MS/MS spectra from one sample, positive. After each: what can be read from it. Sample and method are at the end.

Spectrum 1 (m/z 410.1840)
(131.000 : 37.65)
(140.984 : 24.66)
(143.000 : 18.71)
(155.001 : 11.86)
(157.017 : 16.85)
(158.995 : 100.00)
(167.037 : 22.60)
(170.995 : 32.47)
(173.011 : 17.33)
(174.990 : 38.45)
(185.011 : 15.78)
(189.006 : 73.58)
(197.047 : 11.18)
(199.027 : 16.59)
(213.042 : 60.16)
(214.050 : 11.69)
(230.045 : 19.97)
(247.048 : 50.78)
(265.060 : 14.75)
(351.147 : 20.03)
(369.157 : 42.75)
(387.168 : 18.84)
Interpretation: Reads as metal adduct ion. Retention 633 s.

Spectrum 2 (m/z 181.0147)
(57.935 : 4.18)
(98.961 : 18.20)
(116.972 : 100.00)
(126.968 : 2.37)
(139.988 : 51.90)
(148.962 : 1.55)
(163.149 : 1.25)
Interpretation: Reads as inorganic or metal-containing ion. Retention 638 s.

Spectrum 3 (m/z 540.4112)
(57.034 : 100.00) C3H5O+
(59.050 : 31.45) C3H7O+
(69.070 : 1.25)
(81.070 : 5.16) C6H9+
(87.044 : 1.37)
(97.065 : 3.52)
(99.081 : 16.94) C6H11O+
(101.096 : 5.24) C6H13O+
(115.076 : 16.77) C6H11O2+
(117.091 : 6.49) C6H13O2+
(157.123 : 43.68) C9H17O2+
(159.138 : 1.18)
(175.133 : 3.63)
(215.164 : 3.75)
(233.175 : 1.30)
Interpretation: Likely formula C27H54O9 ([M+NH4]+, ion C27H58NO9+). Likely class: Organooxygen compounds. Retention 635 s.
Ranked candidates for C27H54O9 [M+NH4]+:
  C=CCOCC(C)OCC(C)OCC(C)OCC(C)OCC(C)OCC(C)OCC(C)OCC(C)O (in silico) (0.19)
  C=CCOC(C)COC(C)COC(C)COC(C)COC(C)COC(C)COC(C)COC(C)CO (in silico) (0.03)
  something else (0.78)

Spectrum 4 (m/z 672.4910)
(57.034 : 100.00) C3H5O+
(59.050 : 22.77) C3H7O+
(81.070 : 6.01) C6H9+
(89.060 : 4.42) C4H9O2+
(97.065 : 3.63)
(99.081 : 16.88) C6H11O+
(101.096 : 4.13) C6H13O+
(114.151 : 2.14)
(115.076 : 12.55) C6H11O2+
(117.091 : 4.54) C6H13O2+
(133.087 : 2.56)
(149.900 : 2.08)
(157.123 : 33.20) C9H17O2+
(161.117 : 1.86)
(215.165 : 3.23)
(299.191 : 2.28)
(343.308 : 2.19)
(360.251 : 6.95)
(544.068 : 2.33)
Interpretation: Likely formula C33H66O12 ([M+NH4]+, ion C33H70NO12+). Retention 632 s.
Ranked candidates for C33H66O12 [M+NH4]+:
  CC(O)COC(C)COC(C)COC(C)COC(C)COC(C)COC(C)COC(C)COC(C)COC(C)COCC1CO1 (in silico) (0.05)
  C=CCOCC(C)OCC(C)OCC(C)OCC(C)OCC(C)OCC(C)OCC(C)OCC(C)OCCOCCOCCO (in silico) (0.05)
  something else (0.90)

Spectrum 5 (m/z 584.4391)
(57.034 : 100.00) C3H5O+
(59.050 : 32.98) C3H7O+
(71.003 : 1.73)
(81.070 : 7.16) C6H9+
(91.888 : 3.85)
(97.065 : 2.75)
(99.081 : 19.60) C6H11O+
(101.097 : 4.77) C6H13O+
(115.076 : 21.01) C6H11O2+
(117.091 : 3.14)
(117.983 : 2.51)
(157.123 : 52.88) C9H17O2+
(175.134 : 3.44)
(214.809 : 2.11)
(215.164 : 3.73)
(463.808 : 2.39)
Interpretation: Likely formula C29H58O10 ([M+NH4]+, ion C29H62NO10+). Likely class: Organooxygen compounds. Retention 633 s.
Ranked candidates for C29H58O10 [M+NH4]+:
  C=COC(C)COC(C)COC(C)COC(C)COC(C)COC(C)COC(C)COC(C)COC(C)CO (0.14)
  C=COCC(C)OCC(C)OCC(C)OCC(C)OCC(C)OCC(C)OCC(C)OCC(C)OCC(C)O (in silico) (0.03)
  something else (0.83)

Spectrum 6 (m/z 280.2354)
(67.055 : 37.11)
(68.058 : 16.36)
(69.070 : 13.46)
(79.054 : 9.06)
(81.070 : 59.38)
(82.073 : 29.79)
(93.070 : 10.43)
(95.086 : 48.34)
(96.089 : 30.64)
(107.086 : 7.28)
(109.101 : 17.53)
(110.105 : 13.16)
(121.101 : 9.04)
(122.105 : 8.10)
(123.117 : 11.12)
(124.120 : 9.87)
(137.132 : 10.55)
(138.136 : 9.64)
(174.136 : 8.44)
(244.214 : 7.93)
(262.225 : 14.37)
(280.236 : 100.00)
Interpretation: Ion formula C18H31O2+; adduct and structure open. Likely class: Fatty Acyls. What was isolated is the M+1 isotope of that ion. Retention 626 s.

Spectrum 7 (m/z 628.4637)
(57.034 : 100.00) C3H5O+
(59.050 : 22.61) C3H7O+
(81.070 : 9.24) C6H9+
(89.060 : 5.97) C4H9O2+
(91.886 : 1.88)
(91.890 : 3.14)
(97.065 : 4.85) C6H9O+
(99.081 : 14.33) C6H11O+
(101.060 : 2.50)
(101.096 : 5.44) C6H13O+
(115.075 : 17.43) C6H11O2+
(117.091 : 3.30)
(119.963 : 2.39)
(157.123 : 46.85) C9H17O2+
(215.164 : 3.09)
(275.990 : 2.03)
(299.281 : 2.13)
(302.178 : 2.04)
(389.859 : 2.10)
Interpretation: Likely formula C31H62O11 ([M+NH4]+, ion C31H66NO11+). Retention 632 s.

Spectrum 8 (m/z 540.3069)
(57.034 : 42.99) C3H5O+
(59.050 : 15.48) C3H7O+
(86.097 : 16.17) C5H12N+
(99.080 : 14.14) C6H11O+
(104.107 : 100.00) C5H14NO+
(115.076 : 7.70) C6H11O2+
(117.091 : 8.57) C6H13O2+
(146.982 : 28.71) C2H5NaO4P+
(157.123 : 31.27) C9H17O2+
(206.017 : 7.60)
(359.719 : 7.01)
(481.235 : 22.84)
Interpretation: Likely formula C26H48NO7P ([M+Na]+, ion C26H48NNaO7P+). Likely class: Glycerophospholipids. Retention 631 s.

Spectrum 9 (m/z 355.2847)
(67.055 : 53.27) C5H7+
(69.070 : 29.17) C5H9+
(81.070 : 100.00) C6H9+
(83.086 : 32.67) C6H11+
(93.070 : 25.00) C7H9+
(95.086 : 90.97) C7H11+
(97.101 : 26.37) C7H13+
(107.086 : 25.93) C8H11+
(109.101 : 65.62) C8H13+
(119.086 : 18.05) C9H11+
(121.101 : 44.85) C9H13+
(123.117 : 41.46) C9H15+
(133.101 : 27.98) C10H13+
(135.117 : 27.83) C10H15+
(147.117 : 20.54) C11H15+
(149.133 : 26.07) C11H17+
(161.133 : 31.47) C12H17+
(163.148 : 26.34) C12H19+
(175.148 : 20.35) C13H19+
(245.227 : 86.82) C18H29+
(263.237 : 90.92) C18H31O+
(337.274 : 52.05) C21H37O3+
Interpretation: Likely formula C21H38O4 ([M+H]+, ion C21H39O4+). Retention 640 s.

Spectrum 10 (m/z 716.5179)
(54.010 : 1.91)
(55.951 : 2.14)
(57.034 : 100.00) C3H5O+
(58.020 : 2.43)
(59.050 : 22.95) C3H7O+
(74.907 : 2.19)
(81.070 : 4.96) C6H9+
(87.044 : 2.92)
(89.060 : 9.87) C4H9O2+
(91.891 : 4.85)
(97.922 : 3.11)
(99.081 : 14.43) C6H11O+
(101.096 : 3.16)
(115.075 : 15.88) C6H11O2+
(117.091 : 3.30)
(136.129 : 2.78)
(157.123 : 42.07) C9H17O2+
(208.793 : 2.51)
(407.834 : 3.19)
(707.125 : 2.76)
Interpretation: Ion formula probably C35H74NO13+. Retention 632 s.

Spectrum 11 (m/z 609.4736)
(67.055 : 42.65) C5H7+
(69.070 : 23.75) C5H9+
(79.055 : 15.56) C6H7+
(81.070 : 71.78) C6H9+
(93.070 : 25.17) C7H9+
(95.086 : 59.77) C7H11+
(97.101 : 21.35) C7H13+
(107.086 : 21.34) C8H11+
(109.101 : 39.53) C8H13+
(121.101 : 22.30) C9H13+
(123.117 : 21.97) C9H15+
(125.096 : 16.42) C8H13O+
(133.101 : 14.75) C10H13+
(135.117 : 22.30) C10H15+
(147.117 : 14.53) C11H15+
(149.133 : 18.58) C11H17+
(189.112 : 15.25) C9H17O4+
(195.138 : 16.87) C12H19O2+
(221.226 : 12.61) C16H29+
(261.222 : 19.38) C18H29O+
(277.216 : 33.79) C18H29O2+
(279.232 : 100.00) C18H31O2+
Interpretation: Ion formula probably C36H65O7+. Another ion of the same compound would help confirm this. Retention 626 s.

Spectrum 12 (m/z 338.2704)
(62.061 : 59.38) C2H8NO+
(67.055 : 3.97)
(69.070 : 4.09) C5H9+
(71.086 : 20.76) C5H11+
(81.070 : 8.03) C6H9+
(83.086 : 4.33) C6H11+
(93.070 : 5.76) C7H9+
(95.085 : 6.64) C7H11+
(99.081 : 14.27) C6H11O+
(107.086 : 3.98)
(121.101 : 5.83) C9H13+
(135.117 : 5.72) C10H15+
(151.112 : 5.58) C10H15O+
(161.133 : 5.37) C12H17+
(163.112 : 3.56)
(179.143 : 11.12) C12H19O+
(222.186 : 19.41) C14H24NO+
(240.196 : 29.03) C14H26NO2+
(259.206 : 3.62)
(277.217 : 3.60)
(320.259 : 100.00) C20H34NO2+
(338.271 : 20.73) precursor
Interpretation: Probably NAE 18:3;O, C20H35NO3, as [M+H]+. Retention 629 s.

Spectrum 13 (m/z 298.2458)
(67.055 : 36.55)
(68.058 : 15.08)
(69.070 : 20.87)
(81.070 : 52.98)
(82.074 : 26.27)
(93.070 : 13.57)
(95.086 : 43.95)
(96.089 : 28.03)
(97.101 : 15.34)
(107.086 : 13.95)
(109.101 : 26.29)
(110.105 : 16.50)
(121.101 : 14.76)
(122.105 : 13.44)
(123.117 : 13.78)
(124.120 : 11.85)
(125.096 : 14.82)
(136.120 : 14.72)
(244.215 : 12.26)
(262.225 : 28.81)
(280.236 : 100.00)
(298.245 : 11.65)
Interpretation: Ion formula C18H33O3+; adduct and structure open. What was isolated is the M+1 isotope of that ion. Retention 627 s.

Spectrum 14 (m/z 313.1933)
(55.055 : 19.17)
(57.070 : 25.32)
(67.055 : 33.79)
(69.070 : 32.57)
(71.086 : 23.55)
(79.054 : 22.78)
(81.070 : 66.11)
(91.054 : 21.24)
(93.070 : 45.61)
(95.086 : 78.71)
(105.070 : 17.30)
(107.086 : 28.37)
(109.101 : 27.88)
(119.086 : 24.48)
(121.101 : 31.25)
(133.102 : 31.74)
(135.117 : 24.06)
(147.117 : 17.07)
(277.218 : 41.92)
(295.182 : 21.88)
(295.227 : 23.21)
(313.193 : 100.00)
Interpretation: Losses from the precursor: H2O to 295.182, HCl to 277.218. Small ions: 147.117 C11H15+, 135.117 C10H15+, 133.102 C10H13+, 121.101 C9H13+, 119.086 C9H11+, 109.101 C8H13+, 107.086 C8H11+, 105.070 C8H9+, 95.086 C7H11+, 93.070 C7H9+, 91.054 C7H7+, 81.070 C6H9+, 79.054 C6H7+, 71.086 C5H11+, 69.070 C5H9+, 67.055 C5H7+, 57.070 C4H9+, 55.055 C4H7+. Formula candidates: C17H30O3P+ 0.42; C18H30ClO2+ 0.14; C22H26Na+ 0.08. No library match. Retention 639 s.

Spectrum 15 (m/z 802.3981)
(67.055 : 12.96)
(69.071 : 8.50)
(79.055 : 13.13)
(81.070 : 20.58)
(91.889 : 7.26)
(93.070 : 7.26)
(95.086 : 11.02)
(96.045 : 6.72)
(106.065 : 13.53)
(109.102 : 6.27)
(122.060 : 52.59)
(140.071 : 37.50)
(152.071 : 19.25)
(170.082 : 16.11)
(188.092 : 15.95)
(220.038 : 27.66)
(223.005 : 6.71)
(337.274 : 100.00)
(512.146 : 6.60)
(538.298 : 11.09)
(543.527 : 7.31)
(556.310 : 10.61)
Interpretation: Small ions: 140.071 C7H10NO2+, 122.060 C7H8NO+, 109.102 C8H13+, 106.065 C7H8N+, 95.086 C7H11+, 93.070 C7H9+, 81.070 C6H9+, 79.055 C6H7+, 69.071 C5H9+, 67.055 C5H7+. No confident formula. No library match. Retention 625 s.

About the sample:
Mass spectrometer: Q Exactive
Method: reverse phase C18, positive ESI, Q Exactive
Material: Burger
Extract: methanol-water 1:1
Dataset: Burger ingredients common human diet
